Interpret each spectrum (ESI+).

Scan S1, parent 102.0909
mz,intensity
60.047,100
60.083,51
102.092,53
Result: Tentative composition C5H12NO+. RT 3.8 min.

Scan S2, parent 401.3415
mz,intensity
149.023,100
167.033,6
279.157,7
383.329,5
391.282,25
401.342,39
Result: Composition C27H45O2+; not identified further. Some main peaks are unassigned, so the spectrum may be mixed. RT 3.8 min.

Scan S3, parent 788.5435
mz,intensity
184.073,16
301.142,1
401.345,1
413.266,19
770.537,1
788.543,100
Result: C42H79NO10P+; most likely C42H78NO10P as [M+H]+. No structure assigned. Likely class: Glycerophospholipids. Estimated probability 0.71. RT 3.8 min.
Peak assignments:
  m/z 184.073 C5H15NO4P+
  m/z 770.537 C42H77NO9P+ (H2O lost)
  m/z 788.543 precursor

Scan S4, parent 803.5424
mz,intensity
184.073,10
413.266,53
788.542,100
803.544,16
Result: Tentative composition C48H76NaO8+. A better scan would help confirm this. Some main peaks are unassigned, so the spectrum may be mixed. RT 3.8 min.

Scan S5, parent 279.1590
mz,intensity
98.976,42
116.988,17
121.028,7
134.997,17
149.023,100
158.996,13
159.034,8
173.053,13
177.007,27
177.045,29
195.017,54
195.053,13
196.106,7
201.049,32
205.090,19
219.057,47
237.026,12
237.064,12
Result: Composition C16H23O4+; not identified further. Possibly formed in the source. Some main peaks are unassigned, so the spectrum may be mixed. RT 3.8 min.

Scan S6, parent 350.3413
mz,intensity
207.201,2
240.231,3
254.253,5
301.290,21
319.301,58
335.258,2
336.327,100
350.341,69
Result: Tentative composition C23H44NO+. Estimated probability 0.80. RT 3.9 min.
Candidates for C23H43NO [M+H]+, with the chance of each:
  18% 1-[2-(methylamino)-2-adamantyl]dodecan-2-ol, CCCCCCCCCCC(O)CC1(NC)C2CC3CC(C2)CC1C3
  82% something else
Peak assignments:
  m/z 301.290 C22H37+ (CH7NO lost)
  m/z 319.301 C22H39O+ (CH5N lost)
  m/z 336.327 C22H42NO+ (CH2 lost)
  m/z 350.341 precursor

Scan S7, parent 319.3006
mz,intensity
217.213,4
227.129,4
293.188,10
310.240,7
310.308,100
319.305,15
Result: Tentative composition C22H39O+. This ion alone may not settle the call. Some main peaks are unassigned, so the spectrum may be mixed. RT 3.9 min.

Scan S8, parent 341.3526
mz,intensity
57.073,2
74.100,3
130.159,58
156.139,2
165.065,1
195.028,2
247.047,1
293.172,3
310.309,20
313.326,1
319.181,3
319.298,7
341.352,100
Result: C21H45N2O+; most likely C21H44N2O as [M+H]+. No structure assigned. A better scan would help confirm this. Estimated probability 0.82. RT 3.9 min.
Candidates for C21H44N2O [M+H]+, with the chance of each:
  37% 1,1-dibutyl-3-dodecylurea, CCCCCCCCCCCCNC(=O)N(CCCC)CCCC
  63% something else
Peak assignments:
  m/z 130.159 C8H20N+
  m/z 310.309 C20H40NO+ (CH5N lost)
  m/z 341.352 precursor

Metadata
Sample origin: Mus musculus
Time: 10 months
Material: plasma
Treatment: maternal control diet, no BPA
Study: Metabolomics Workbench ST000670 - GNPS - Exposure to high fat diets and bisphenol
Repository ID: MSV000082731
